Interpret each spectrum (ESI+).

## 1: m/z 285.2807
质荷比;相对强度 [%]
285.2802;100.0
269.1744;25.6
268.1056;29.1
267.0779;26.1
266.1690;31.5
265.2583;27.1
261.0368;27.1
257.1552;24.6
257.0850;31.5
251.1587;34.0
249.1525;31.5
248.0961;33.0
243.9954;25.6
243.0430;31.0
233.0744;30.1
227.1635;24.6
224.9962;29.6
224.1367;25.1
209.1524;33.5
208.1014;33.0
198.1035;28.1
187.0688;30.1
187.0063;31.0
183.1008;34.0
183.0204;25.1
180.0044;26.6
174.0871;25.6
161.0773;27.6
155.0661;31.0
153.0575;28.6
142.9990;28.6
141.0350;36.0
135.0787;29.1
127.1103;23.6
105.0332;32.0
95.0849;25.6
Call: Tentative composition C18H37O2+. This scan alone may not settle the call. Some main peaks are unassigned, so the spectrum may be mixed. RT 1.2 min.

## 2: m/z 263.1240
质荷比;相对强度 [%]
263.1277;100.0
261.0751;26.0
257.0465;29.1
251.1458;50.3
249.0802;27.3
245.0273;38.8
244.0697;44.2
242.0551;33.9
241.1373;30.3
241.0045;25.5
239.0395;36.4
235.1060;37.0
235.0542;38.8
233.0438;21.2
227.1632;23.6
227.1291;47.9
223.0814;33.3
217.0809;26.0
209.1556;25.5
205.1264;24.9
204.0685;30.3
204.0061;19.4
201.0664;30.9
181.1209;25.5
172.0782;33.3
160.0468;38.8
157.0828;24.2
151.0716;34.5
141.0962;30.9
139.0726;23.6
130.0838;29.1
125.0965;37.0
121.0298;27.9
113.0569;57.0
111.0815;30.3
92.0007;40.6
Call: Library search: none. Formula: undetermined. Precursor loses C2H6O to 217.0809. Small ions: 125.0965 C8H13O+, 111.0815 C7H11O+. RT 1.3 min.

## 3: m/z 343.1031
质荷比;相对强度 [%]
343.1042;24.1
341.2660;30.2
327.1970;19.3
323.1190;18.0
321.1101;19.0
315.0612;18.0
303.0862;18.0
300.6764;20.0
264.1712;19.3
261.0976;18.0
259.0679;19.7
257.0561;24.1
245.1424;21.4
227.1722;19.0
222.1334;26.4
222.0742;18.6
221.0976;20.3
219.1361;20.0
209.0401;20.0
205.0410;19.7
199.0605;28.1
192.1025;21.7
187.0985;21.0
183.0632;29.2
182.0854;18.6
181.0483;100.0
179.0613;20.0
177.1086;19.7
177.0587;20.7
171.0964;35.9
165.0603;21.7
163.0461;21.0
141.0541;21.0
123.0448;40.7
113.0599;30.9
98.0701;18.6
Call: Tentative composition C15H19O9+. This spectrum alone may not be enough to confirm it. Some main peaks are unassigned, so the spectrum may be mixed. RT 2.3 min.

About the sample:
Listed for the study as a whole: Homo sapiens, environmental samples
MS platform: maXis
Preparation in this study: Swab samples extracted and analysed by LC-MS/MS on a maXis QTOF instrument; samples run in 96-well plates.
Run details: material: house wall surface
Title: Amazon skin and environmental samples
Tags: Amazon, skin, environment
